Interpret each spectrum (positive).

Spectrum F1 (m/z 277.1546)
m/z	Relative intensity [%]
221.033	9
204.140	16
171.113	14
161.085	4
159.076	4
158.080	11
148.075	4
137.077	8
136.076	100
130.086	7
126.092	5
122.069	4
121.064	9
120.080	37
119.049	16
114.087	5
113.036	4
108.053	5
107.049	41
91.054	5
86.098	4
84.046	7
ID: Tentatively Cyclo(Tyr-Leu), CC(C)CC1NC(=O)C(Cc2ccc(O)cc2)NC1=O or a related isomer (C15H20N2O3, [M+H]+). Likely class: Carboxylic acids and derivatives. RT = 3.2 min.
Peak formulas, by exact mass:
91.054 C7H7+ (C8H14N2O3 lost)
107.049 C7H7O+ (C8H14N2O2 lost)
119.049 C8H7O+ (C7H14N2O2 lost)
126.092 C7H12NO+ (C8H9NO2 lost)
130.086 C6H12NO2+ (C9H9NO lost)
136.076 C8H10NO+ (C7H11NO2 lost)
159.076 C6H11N2O3+ (C9H10 lost)
171.113 C8H15N2O2+ (C7H6O lost)
Chance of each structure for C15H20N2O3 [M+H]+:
Cyclo(Tyr-Leu), CC(C)CC1NC(=O)C(Cc2ccc(O)cc2)NC1=O: 0.48
CCC(C)C1NC(=O)C(Cc2ccc(O)cc2)NC1=O: 0.09
none of these: 0.43

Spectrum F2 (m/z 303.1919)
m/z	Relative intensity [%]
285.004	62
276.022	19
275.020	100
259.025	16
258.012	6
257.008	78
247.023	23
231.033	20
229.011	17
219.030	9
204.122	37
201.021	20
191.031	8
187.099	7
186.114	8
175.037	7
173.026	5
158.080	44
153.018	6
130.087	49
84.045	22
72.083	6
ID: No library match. Formula: undetermined. Low-mass fragments fit 130.087 C6H12NO2+, 84.045 C4H6NO+. Possible markers: 84.045 (glutamate or glutamine fragment). RT = 3.7 min

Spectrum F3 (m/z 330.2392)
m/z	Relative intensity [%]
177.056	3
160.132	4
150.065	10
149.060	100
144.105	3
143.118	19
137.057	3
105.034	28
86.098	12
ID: Best ion formula, uncertain: C16H32N3O4+. Another ion of the same compound would help confirm this. RT = 4.4 min.
Peak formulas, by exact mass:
105.034 C7H5O+
143.118 C7H15N2O+ (C9H17NO3 lost)
149.060 C9H9O2+ (C7H23N3O2 lost)

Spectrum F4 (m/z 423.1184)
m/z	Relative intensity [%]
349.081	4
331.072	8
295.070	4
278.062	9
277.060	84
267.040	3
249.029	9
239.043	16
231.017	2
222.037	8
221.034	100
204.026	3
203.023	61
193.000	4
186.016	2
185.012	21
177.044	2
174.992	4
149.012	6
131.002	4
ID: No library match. Ranked ion formulas (unconfirmed): C14H23N4O9S+ 0.11. Precursor loses C6H10O4 to 277.060. RT = 1.5 min

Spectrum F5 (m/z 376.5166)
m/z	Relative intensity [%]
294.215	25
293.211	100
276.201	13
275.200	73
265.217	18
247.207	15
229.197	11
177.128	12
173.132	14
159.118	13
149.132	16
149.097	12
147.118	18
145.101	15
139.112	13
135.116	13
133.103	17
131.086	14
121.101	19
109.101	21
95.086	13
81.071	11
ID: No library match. Formula: undetermined. Low-mass fragments fit 173.132 C13H17+, 159.118 C12H15+, 149.132 C11H17+, 149.097 C10H13O+, 147.118 C11H15+, 145.101 C11H13+, 139.112 C9H15O+, 131.086 C10H11+, 121.101 C9H13+, 109.101 C8H13+, 95.086 C7H11+, 81.071 C6H9+. RT = 6.0 min

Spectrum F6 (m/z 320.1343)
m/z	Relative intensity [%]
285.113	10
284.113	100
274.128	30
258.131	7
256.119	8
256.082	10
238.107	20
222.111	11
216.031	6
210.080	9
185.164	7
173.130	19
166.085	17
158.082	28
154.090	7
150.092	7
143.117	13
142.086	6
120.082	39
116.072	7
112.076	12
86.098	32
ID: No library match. Formula: undetermined. Precursor loses 2 H2O to 284.113, C6H10O5 to 158.082. Low-mass fragments fit 158.082 C7H12NO3+, 150.092 C9H12NO+, 112.076 C6H10NO+. RT = 0.6 min

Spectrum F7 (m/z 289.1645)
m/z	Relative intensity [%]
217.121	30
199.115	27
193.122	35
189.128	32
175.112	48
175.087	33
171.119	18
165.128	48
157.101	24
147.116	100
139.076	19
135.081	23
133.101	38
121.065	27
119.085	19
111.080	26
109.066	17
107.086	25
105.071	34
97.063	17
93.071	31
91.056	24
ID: Likely formula C14H24O6 ([M+H]+, ion C14H25O6+). RT = 4.1 min.
Peak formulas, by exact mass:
93.071 C7H9+ (C7H16O6 lost)
107.086 C8H11+ (C6H14O6 lost)
111.080 C7H11O+ (C7H14O5 lost)
119.085 C9H11+ (C5H14O6 lost)
121.065 C8H9O+ (C6H16O5 lost)
133.101 C10H13+ (C4H12O6 lost)
135.081 C9H11O+ (C5H14O5 lost)
139.076 C8H11O2+ (C6H14O4 lost)
157.101 C12H13+ (C2H12O6 lost)
165.128 C11H17O+ (C3H8O5 lost)
175.112 C12H15O+ (C2H10O5 lost)
189.128 C13H17O+ (CH8O5 lost)
193.122 C12H17O2+ (C2H8O4 lost)
Chance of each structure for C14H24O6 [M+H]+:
3,10-dihydroxy-4,9-dimethyldodec-6-enedioic acid, CC(CC=CCC(C)C(O)CC(=O)O)C(O)CC(=O)O: 0.48
none of these: 0.52

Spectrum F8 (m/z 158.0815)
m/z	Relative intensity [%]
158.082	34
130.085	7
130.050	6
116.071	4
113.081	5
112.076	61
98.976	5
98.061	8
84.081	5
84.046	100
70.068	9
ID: Best ion formula, uncertain: C7H12NO3+. The call may need more than this one scan. RT = 0.5 min

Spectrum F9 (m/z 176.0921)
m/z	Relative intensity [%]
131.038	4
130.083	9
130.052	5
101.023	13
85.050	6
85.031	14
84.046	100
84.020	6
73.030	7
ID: Ion formula C7H14NO4+; adduct and structure open. Another ion of the same compound would help confirm this. Much of the strong signal is not assigned to this ion. RT = 0.4 min

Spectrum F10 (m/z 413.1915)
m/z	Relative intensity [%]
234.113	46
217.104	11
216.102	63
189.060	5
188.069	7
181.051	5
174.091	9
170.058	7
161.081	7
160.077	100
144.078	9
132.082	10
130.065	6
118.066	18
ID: [M+NH4]+ of C19H25NO8; probably Ethyl 2-hydroxy-3-(3-indolyl)propanoate glucoside, CCOC(=O)C(Cc1c[nH]c2ccccc12)OC1OC(CO)C(O)C(O)C1O or a near isomer. RT = 4.2 min.
Peak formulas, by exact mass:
118.066 C8H8N+
130.065 C9H8N+
132.082 C9H10N+
160.077 C10H10NO+
174.091 C11H12NO+
181.051 C9H9O4+
216.102 C13H14NO2+ (C6H15NO6 lost)
234.113 C13H16NO3+ (C6H13NO5 lost)
Chance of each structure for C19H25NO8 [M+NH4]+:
Ethyl 2-hydroxy-3-(3-indolyl)propanoate glucoside, CCOC(=O)C(Cc1c[nH]c2ccccc12)OC1OC(CO)C(O)C(O)C1O: 0.71
none of these: 0.29

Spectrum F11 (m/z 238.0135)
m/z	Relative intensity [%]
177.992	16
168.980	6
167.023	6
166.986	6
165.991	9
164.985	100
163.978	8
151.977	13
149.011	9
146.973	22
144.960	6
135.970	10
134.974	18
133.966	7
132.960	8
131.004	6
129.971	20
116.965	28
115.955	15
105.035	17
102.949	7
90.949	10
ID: Likely inorganic or metal-containing ion. RT = 13.5 min

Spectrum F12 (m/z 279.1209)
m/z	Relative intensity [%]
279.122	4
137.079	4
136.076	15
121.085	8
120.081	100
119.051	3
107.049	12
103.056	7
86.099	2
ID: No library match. Formula: undetermined. Low-mass fragments fit 120.081 C8H10N+, 107.049 C7H7O+. Possible markers: 120.081 (phenylalanine immonium). RT = 3.2 min

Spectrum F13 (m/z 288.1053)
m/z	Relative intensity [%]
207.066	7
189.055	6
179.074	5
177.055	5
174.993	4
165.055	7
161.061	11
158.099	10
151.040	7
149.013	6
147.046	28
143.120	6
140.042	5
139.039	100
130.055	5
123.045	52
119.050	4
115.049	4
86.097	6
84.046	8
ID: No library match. Formula: undetermined. Low-mass fragments fit 123.045 C7H7O2+, 86.097 C5H12N+. RT = 1.9 min

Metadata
Source given for the study: food fermentation metagenome
Mass spectrometer: maXis
Preparation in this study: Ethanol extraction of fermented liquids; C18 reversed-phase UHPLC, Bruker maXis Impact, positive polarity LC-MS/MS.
Extract: ethanol
Method: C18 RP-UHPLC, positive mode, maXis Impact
Title: GFOP - Food - Plate3 fermentedLQ
Accession: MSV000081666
